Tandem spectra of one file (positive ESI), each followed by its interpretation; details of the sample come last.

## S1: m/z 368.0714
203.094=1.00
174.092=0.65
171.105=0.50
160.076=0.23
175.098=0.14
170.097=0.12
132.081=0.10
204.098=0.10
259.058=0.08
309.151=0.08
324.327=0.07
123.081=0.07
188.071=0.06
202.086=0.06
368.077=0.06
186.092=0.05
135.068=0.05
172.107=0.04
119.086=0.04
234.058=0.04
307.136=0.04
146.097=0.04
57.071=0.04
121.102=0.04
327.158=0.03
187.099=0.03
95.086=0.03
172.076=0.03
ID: By mass alone: 132.081 C9H10N+, 123.081 C8H11O+. No confident formula. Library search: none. Observed at 30.4 min.

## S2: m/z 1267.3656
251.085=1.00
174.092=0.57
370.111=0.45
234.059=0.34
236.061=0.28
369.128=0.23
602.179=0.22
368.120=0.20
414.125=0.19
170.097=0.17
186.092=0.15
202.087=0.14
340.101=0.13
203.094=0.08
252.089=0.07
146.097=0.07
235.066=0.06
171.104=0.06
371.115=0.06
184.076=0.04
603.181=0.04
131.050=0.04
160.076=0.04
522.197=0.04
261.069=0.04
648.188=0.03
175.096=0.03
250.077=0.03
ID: By mass alone: 146.097 C10H12N+. No confident formula. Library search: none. Observed at 30.4 min.

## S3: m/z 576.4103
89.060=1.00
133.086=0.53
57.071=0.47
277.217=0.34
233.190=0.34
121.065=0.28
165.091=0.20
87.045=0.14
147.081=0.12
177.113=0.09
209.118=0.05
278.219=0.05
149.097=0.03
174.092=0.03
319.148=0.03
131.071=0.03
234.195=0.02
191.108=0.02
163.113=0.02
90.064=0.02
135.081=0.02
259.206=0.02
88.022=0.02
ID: Tentatively Anapoe-X-114, CC(C)(C)CC(C)(C)c1ccc(OCCOCCOCCOCCOCCOCCOCCOCCO)cc1 or a related isomer (C30H54O9, [M+NH4]+). Observed at 30.4 min.
Possible structures for C30H54O9 [M+NH4]+ (probability): 32% Anapoe-X-114, CC(C)(C)CC(C)(C)c1ccc(OCCOCCOCCOCCOCCOCCOCCOCCO)cc1; 11% CCCCCCCCc1ccc(OCCOCCOCCOCCOCCOCCOCCOCCO)cc1; 57% not listed
Peaks: m/z 57.071 C4H9+; m/z 87.045 C4H7O2+; m/z 89.060 C4H9O2+; m/z 121.065 C8H9O+; m/z 133.086 C6H13O3+; m/z 147.081 C10H11O+; m/z 165.091 C10H13O2+; m/z 177.113 C8H17O4+; m/z 209.118 C12H17O3+; m/z 233.190 C16H25O+; m/z 277.217 C18H29O2+

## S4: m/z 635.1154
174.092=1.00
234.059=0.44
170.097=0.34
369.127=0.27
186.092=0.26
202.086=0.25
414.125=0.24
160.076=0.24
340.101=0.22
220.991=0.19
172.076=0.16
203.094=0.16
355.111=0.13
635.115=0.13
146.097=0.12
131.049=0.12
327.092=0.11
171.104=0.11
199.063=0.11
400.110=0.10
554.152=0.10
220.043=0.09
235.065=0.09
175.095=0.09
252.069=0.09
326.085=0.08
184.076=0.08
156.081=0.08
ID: By mass alone: 156.081 C11H10N+, 146.097 C10H12N+. No confident formula. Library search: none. Observed at 30.4 min.

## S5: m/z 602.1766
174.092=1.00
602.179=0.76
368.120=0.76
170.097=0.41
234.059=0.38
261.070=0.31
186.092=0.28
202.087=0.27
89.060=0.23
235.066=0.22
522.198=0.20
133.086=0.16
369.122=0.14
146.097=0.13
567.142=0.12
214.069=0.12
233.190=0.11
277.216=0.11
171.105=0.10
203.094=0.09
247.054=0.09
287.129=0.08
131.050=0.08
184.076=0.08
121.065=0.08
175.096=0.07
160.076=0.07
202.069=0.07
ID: Precursor loses H2O + NH3 to 567.142. By mass alone: 146.097 C10H12N+, 121.065 C8H9O+, 89.060 C4H9O2+. Possible markers: 89.060 (polyethylene glycol unit). No confident formula. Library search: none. Observed at 30.4 min.

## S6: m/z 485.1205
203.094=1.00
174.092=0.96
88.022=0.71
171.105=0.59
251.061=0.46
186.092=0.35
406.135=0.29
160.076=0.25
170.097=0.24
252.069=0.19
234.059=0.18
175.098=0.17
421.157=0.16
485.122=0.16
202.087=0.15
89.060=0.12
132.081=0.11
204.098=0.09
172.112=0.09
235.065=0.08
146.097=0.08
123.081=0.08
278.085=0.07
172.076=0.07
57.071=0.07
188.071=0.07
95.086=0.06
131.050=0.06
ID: Ion formula probably C24H25N2O5S2+. Observed at 30.4 min.
Peaks: m/z 57.071 C4H9+; m/z 88.022 C3H6NS+; m/z 95.086 C7H11+; m/z 123.081 C8H11O+; m/z 131.050 C9H7O+; m/z 132.081 C9H10N+; m/z 146.097 C10H12N+; m/z 160.076 C10H10NO+; m/z 172.076 C11H10NO+; m/z 175.098 C8H15O4+; m/z 186.092 C12H12NO+; m/z 188.071 C11H10NO2+; m/z 202.087 C12H12NO2+; m/z 203.094 C12H13NO2+•; m/z 234.059 C12H12NO2S+; m/z 278.085 C14H16NO3S+; m/z 406.135 C23H22N2O3S+•; m/z 485.122 precursor

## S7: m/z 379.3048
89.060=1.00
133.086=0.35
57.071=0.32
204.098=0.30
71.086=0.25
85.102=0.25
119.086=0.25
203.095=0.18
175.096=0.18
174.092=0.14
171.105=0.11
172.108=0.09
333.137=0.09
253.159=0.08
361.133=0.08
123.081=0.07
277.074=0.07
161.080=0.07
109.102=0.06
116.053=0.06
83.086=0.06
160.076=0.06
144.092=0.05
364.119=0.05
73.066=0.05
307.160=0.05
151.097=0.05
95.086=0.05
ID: By mass alone: 123.081 C8H11O+, 119.086 C9H11+, 109.102 C8H13+, 89.060 C4H9O2+, 85.102 C6H13+, 83.086 C6H11+, 71.086 C5H11+, 57.071 C4H9+. Possible markers: 89.060 (polyethylene glycol unit). Ranked ion formulas (unconfirmed): C20H43O6+ (51% of fragment height). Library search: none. Observed at 30.4 min.

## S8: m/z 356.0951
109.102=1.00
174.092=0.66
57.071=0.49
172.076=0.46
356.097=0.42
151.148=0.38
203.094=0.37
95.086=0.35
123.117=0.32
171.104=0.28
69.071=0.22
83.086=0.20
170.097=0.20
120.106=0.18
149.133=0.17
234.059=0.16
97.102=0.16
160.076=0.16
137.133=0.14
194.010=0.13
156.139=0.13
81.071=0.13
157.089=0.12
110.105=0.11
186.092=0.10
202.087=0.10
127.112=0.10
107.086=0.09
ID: By mass alone: 151.148 C11H19+, 149.133 C11H17+, 137.133 C10H17+, 127.112 C8H15O+, 123.117 C9H15+, 109.102 C8H13+, 107.086 C8H11+, 97.102 C7H13+, 95.086 C7H11+, 83.086 C6H11+, 81.071 C6H9+, 69.071 C5H9+, 57.071 C4H9+. Ranked ion formulas (unconfirmed): C13H19NNaO9+ (91% of fragment height); C19H18NO4S+ (82% of fragment height). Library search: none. Observed at 30.4 min.

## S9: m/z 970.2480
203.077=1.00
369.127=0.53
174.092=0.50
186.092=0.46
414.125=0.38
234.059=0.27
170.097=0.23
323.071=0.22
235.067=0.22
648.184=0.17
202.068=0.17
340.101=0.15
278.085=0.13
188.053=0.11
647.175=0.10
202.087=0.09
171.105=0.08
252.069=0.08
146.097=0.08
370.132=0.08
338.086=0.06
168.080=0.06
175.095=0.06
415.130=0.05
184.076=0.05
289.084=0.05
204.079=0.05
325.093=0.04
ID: By mass alone: 146.097 C10H12N+. No confident formula. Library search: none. Observed at 30.4 min.

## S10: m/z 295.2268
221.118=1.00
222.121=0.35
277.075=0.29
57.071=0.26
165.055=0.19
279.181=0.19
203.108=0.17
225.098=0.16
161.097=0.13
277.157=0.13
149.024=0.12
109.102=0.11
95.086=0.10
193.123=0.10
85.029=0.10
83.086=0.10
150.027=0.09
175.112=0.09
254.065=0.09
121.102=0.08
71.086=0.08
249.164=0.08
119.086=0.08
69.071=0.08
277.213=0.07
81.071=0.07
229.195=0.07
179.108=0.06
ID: Ion formula probably C18H31O3+. Some main peaks are unassigned, so the spectrum may be mixed. Observed at 30.4 min.

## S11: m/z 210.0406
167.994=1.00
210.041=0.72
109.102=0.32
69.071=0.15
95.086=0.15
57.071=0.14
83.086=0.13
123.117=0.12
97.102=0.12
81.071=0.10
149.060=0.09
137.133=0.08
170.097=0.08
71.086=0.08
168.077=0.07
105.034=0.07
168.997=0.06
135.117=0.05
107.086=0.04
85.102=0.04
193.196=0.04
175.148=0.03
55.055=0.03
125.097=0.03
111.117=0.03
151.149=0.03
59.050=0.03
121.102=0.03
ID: Precursor loses C3H6 to 167.994. No confident formula. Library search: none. Observed at 30.4 min.

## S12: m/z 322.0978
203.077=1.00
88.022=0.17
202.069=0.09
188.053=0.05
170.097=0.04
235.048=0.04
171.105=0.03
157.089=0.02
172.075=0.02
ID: No confident formula. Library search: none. Observed at 30.4 min.

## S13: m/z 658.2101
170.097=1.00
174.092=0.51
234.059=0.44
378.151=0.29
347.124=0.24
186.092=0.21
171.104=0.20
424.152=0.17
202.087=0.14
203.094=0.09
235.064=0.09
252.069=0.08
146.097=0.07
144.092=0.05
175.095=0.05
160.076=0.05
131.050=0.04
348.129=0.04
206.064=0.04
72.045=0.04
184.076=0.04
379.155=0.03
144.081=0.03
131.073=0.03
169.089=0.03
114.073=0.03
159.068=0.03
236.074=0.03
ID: By mass alone: 146.097 C10H12N+. No confident formula. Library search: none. Observed at 30.4 min.

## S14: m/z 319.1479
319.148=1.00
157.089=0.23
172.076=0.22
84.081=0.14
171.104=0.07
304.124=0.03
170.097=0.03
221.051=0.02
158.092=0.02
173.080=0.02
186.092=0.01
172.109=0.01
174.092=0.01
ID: Likely N,N-dimethyl-5-piperidin-1-ylsulfonylnaphthalen-1-amine, CN(C)c1cccc2c(S(=O)(=O)N3CCCCC3)cccc12 (C17H22N2O2S, [M+H]+). Class: Naphthalenes. Observed at 30.4 min.
Possible structures for C17H22N2O2S [M+H]+ (probability): 74% N,N-dimethyl-5-piperidin-1-ylsulfonylnaphthalen-1-amine, CN(C)c1cccc2c(S(=O)(=O)N3CCCCC3)cccc12; 26% not listed
Peaks: m/z 84.081 C5H10N+ tetrahydropyridinium (piperidine type); m/z 157.089 C11H11N+•; m/z 172.076 C11H10NO+; m/z 186.092 C12H12NO+; m/z 221.051 C11H11NO2S+•; m/z 304.124 C16H20N2O2S+•; m/z 319.148 precursor

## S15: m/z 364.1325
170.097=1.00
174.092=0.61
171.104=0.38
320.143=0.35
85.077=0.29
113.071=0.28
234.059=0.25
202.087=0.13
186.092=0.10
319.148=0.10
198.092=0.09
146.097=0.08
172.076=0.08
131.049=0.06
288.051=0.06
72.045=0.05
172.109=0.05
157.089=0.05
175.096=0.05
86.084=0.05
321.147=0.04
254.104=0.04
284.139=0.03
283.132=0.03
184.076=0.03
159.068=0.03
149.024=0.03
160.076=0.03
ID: Likely formula C17H21N3O4S ([M+H]+, ion C17H22N3O4S+). Observed at 30.4 min.
Peaks: m/z 72.045 C3H6NO+; m/z 85.077 C4H9N2+; m/z 113.071 C5H9N2O+; m/z 131.049 C9H7O+; m/z 146.097 C10H12N+; m/z 172.076 C11H10NO+; m/z 186.092 C12H12NO+; m/z 202.087 C12H12NO2+; m/z 234.059 C12H12NO2S+; m/z 320.143 C16H22N3O2S+

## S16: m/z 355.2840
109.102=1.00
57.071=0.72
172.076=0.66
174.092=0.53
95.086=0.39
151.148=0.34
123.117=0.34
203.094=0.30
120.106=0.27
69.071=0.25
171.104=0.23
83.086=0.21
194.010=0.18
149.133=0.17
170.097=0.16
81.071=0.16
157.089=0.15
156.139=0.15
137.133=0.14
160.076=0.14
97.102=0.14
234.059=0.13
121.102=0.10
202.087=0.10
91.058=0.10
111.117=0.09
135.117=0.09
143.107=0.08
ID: Ion formula probably C21H39O4+. Observed at 30.4 min.
Peaks: m/z 57.071 C4H9+; m/z 69.071 C5H9+; m/z 81.071 C6H9+; m/z 83.086 C6H11+; m/z 95.086 C7H11+; m/z 97.102 C7H13+; m/z 109.102 C8H13+; m/z 111.117 C8H15+; m/z 121.102 C9H13+; m/z 123.117 C9H15+; m/z 135.117 C10H15+; m/z 137.133 C10H17+; m/z 143.107 C8H15O2+; m/z 149.133 C11H17+; m/z 151.148 C11H19+

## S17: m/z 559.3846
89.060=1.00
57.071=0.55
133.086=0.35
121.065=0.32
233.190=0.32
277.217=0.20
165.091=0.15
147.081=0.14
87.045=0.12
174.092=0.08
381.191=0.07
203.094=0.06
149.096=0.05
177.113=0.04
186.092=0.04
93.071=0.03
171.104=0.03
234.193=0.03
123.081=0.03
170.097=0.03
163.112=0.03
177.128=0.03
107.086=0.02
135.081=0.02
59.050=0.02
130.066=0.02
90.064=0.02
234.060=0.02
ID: [M+H]+ of C30H54O9; best candidate, uncertain: Anapoe-X-114, CC(C)(C)CC(C)(C)c1ccc(OCCOCCOCCOCCOCCOCCOCCOCCO)cc1. Class: Benzene and substituted derivatives. Observed at 30.4 min.
Possible structures for C30H54O9 [M+H]+ (probability): 69% Anapoe-X-114, CC(C)(C)CC(C)(C)c1ccc(OCCOCCOCCOCCOCCOCCOCCOCCO)cc1; 31% not listed
Peaks: m/z 57.071 C4H9+; m/z 87.045 C4H7O2+; m/z 89.060 C4H9O2+; m/z 121.065 C8H9O+; m/z 133.086 C6H13O3+; m/z 147.081 C10H11O+; m/z 149.096 C10H13O+; m/z 165.091 C10H13O2+; m/z 233.190 C16H25O+; m/z 277.217 C18H29O2+

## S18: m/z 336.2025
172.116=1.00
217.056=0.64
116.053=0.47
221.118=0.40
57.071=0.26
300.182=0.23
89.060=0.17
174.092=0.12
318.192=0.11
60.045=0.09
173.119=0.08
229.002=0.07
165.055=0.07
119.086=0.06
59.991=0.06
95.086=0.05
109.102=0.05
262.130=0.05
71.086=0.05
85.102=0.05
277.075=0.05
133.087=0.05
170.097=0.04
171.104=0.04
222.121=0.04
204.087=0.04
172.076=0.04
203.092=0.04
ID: Ion formula probably C15H30NO7+. The call may need more than this one scan. Some main peaks are unassigned, so the spectrum may be mixed. Observed at 30.4 min.

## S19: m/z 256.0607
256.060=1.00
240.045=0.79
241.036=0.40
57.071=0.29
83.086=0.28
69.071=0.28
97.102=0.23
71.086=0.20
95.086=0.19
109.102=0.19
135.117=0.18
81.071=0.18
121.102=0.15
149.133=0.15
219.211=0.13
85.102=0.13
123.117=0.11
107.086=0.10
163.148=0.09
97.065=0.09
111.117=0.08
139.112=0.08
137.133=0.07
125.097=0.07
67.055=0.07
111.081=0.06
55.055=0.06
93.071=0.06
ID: By mass alone: 97.065 C6H9O+, 93.071 C7H9+, 81.071 C6H9+, 71.086 C5H11+, 69.071 C5H9+, 67.055 C5H7+, 57.071 C4H9+, 55.055 C4H7+. No confident formula. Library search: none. Observed at 30.4 min.

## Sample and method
Source given for the study: environmental samples
Sample: method: amino acid targeted analysis; material: fracking fluid
Study: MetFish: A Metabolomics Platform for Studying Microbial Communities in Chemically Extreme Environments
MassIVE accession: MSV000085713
